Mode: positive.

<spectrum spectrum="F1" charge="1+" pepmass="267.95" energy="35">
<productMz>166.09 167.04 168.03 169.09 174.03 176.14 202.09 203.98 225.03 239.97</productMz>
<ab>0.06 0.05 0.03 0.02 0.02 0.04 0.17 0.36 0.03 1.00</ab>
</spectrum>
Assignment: Likely inorganic or metal-containing ion. This scan alone may not settle the call. Estimated probability 0.78. RT = 144 s

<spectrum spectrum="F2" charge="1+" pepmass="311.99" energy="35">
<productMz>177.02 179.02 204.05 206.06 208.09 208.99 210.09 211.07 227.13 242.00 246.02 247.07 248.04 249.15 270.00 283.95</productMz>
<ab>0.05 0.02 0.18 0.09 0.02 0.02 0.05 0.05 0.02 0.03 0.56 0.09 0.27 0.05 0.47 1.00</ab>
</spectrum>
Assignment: Likely inorganic or metal-containing ion. This scan alone may not settle the call. Estimated probability 0.78. RT = 150 s

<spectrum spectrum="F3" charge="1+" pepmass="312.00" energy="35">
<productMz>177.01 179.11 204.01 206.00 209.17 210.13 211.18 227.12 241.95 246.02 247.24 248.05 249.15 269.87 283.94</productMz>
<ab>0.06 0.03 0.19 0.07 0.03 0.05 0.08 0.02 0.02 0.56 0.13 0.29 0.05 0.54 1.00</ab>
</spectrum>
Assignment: Likely inorganic or metal-containing ion. This scan alone may not settle the call. Estimated probability 0.78. RT = 148 s

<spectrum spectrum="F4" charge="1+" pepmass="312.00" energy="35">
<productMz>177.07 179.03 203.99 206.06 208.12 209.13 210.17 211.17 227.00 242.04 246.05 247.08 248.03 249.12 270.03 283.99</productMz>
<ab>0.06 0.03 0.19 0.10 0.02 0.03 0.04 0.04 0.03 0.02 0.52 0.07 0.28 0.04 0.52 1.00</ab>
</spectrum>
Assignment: Likely inorganic or metal-containing ion. This scan alone may not settle the call. Estimated probability 0.78. RT = 134 s

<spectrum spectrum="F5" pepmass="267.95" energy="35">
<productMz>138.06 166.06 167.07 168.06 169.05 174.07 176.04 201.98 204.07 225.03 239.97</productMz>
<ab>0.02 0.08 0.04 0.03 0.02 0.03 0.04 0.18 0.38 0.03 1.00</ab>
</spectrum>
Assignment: Likely inorganic or metal-containing ion. This scan alone may not settle the call. Estimated probability 0.78. RT = 134 s

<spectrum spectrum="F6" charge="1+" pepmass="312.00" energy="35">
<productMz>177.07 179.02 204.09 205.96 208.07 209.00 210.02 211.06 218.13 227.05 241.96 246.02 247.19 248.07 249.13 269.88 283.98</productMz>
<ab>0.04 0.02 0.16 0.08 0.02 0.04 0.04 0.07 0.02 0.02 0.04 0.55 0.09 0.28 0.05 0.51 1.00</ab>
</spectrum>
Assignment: Likely inorganic or metal-containing ion. This scan alone may not settle the call. Estimated probability 0.78. RT = 135 s

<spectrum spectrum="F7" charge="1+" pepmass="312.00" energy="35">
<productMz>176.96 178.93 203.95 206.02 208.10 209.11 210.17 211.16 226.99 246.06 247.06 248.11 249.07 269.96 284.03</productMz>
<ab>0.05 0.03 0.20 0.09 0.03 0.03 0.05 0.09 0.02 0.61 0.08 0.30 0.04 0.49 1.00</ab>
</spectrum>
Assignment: Likely inorganic or metal-containing ion. This scan alone may not settle the call. Estimated probability 0.78. RT = 145 s

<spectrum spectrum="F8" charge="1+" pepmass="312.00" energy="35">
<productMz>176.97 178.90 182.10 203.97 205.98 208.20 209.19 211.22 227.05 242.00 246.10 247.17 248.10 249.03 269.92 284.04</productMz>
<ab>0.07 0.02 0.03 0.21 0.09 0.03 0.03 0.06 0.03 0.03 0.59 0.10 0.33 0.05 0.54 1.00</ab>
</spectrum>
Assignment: Likely inorganic or metal-containing ion. This scan alone may not settle the call. Estimated probability 0.78. RT = 140 s

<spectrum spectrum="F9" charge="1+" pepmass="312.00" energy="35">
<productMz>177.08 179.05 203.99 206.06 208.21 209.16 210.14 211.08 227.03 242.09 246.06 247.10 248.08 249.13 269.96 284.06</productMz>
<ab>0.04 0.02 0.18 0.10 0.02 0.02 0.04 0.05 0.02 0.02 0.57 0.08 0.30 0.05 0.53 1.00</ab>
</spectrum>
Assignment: Likely inorganic or metal-containing ion. This scan alone may not settle the call. Estimated probability 0.78. RT = 139 s

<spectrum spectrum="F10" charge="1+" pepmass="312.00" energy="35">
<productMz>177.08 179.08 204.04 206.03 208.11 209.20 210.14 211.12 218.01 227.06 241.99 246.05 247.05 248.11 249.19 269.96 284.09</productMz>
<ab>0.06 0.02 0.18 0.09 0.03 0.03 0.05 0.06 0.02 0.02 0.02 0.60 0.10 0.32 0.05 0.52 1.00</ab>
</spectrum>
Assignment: Likely inorganic or metal-containing ion. This scan alone may not settle the call. Estimated probability 0.78. RT = 147 s

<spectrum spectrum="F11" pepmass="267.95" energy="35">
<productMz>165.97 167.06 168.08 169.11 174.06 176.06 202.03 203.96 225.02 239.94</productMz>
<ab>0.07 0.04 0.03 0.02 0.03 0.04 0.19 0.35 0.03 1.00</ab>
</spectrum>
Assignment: Likely inorganic or metal-containing ion. This scan alone may not settle the call. Estimated probability 0.78. RT = 146 s

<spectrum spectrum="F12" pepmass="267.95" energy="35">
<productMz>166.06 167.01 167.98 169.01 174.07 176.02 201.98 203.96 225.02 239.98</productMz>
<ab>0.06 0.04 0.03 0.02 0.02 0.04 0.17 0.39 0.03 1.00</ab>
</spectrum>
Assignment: Likely inorganic or metal-containing ion. Estimated probability 0.80. RT = 142 s

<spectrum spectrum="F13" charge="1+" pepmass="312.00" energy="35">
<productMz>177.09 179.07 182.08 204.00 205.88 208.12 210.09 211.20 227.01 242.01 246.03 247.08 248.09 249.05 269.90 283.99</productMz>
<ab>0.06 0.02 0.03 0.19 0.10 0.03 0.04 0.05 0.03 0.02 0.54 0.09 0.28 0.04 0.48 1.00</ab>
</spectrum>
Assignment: Likely inorganic or metal-containing ion. This scan alone may not settle the call. Estimated probability 0.78. RT = 144 s

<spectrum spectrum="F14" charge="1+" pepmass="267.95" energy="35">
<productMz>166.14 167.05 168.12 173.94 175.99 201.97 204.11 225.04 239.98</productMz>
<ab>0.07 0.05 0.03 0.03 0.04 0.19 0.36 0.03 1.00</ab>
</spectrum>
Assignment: Likely inorganic or metal-containing ion. This scan alone may not settle the call. Estimated probability 0.78. RT = 137 s

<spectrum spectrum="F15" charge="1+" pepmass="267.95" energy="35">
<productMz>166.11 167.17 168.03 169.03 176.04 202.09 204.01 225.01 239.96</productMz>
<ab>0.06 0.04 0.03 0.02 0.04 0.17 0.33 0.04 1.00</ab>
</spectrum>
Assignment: Likely inorganic or metal-containing ion. This scan alone may not settle the call. Estimated probability 0.78. RT = 147 s

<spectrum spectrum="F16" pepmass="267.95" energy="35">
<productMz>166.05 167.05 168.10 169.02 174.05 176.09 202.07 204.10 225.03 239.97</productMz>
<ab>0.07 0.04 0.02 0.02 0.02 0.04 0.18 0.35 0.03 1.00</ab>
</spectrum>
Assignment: Likely inorganic or metal-containing ion. This scan alone may not settle the call. Estimated probability 0.78. RT = 141 s

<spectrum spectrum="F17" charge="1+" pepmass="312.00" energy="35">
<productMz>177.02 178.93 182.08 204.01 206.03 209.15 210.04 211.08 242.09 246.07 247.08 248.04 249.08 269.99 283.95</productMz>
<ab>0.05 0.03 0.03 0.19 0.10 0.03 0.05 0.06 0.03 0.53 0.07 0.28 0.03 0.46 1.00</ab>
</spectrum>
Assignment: Likely inorganic or metal-containing ion. This scan alone may not settle the call. Estimated probability 0.78. RT = 137 s

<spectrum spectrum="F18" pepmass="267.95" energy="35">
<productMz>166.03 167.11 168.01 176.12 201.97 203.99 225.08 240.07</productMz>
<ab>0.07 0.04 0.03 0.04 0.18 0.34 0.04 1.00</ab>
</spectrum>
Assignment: Likely inorganic or metal-containing ion. This scan alone may not settle the call. Estimated probability 0.78. RT = 149 s

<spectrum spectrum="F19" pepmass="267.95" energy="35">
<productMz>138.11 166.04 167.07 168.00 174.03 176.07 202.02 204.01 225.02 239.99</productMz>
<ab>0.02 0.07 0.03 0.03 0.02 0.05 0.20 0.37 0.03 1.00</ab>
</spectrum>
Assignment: Likely inorganic or metal-containing ion. This scan alone may not settle the call. Estimated probability 0.78. RT = 139 s

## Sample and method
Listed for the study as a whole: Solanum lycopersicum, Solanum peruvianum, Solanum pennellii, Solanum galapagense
Acquired on: LTQ-FT (Thermo Fisher Scientific)
Sample metadata: organism: Solanum peruvianum; tissue: fruit; cultivar: LA0372
Dataset: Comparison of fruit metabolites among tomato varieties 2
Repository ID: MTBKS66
